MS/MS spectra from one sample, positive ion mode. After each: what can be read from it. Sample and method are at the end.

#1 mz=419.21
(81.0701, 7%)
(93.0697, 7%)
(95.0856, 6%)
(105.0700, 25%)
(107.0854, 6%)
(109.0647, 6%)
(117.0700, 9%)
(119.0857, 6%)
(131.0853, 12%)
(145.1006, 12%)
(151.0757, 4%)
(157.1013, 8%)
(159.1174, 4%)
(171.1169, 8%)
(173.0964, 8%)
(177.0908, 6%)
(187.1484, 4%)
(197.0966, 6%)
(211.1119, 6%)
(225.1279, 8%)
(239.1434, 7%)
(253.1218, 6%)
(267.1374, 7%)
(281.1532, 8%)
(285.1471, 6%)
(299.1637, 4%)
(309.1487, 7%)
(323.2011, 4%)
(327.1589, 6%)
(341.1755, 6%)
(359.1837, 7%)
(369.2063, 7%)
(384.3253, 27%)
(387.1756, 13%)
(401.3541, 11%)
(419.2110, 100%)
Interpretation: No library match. Formula: undetermined. Small ions: 171.1169 C13H15+, 159.1174 C12H15+, 145.1006 C11H13+, 131.0853 C10H11+, 119.0857 C9H11+, 117.0700 C9H9+, 109.0647 C7H9O+, 107.0854 C8H11+, 105.0700 C8H9+, 95.0856 C7H11+, 93.0697 C7H9+, 81.0701 C6H9+. RT = 9.6 min

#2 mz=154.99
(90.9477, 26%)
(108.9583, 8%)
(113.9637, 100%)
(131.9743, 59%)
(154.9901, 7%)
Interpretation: Reads as inorganic or metal-containing ion. Estimated probability 0.80. RT = 9.6 min

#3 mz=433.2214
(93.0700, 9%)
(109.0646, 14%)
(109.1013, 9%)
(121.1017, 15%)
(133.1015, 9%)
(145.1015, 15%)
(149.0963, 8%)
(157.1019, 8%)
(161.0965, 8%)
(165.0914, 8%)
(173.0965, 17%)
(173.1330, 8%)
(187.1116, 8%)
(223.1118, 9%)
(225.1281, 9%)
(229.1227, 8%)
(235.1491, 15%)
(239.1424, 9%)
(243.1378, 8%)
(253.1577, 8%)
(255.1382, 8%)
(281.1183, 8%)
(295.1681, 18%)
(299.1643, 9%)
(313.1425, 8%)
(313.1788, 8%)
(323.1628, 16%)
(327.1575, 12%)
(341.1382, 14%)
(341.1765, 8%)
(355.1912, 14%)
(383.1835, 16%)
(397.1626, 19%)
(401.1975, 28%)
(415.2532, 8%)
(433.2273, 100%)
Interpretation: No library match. Formula: undetermined. Small ions: 173.1330 C13H17+, 149.0963 C10H13O+, 145.1015 C11H13+, 133.1015 C10H13+, 121.1017 C9H13+, 109.1013 C8H13+, 93.0700 C7H9+. RT = 9.6 min

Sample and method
Source given for the study: environmental samples
Acquired on: Q Exactive
Material: seawater dissolved organic matter
Latitude and longitude as deposited: 34.85 N, 121.40 W
Method: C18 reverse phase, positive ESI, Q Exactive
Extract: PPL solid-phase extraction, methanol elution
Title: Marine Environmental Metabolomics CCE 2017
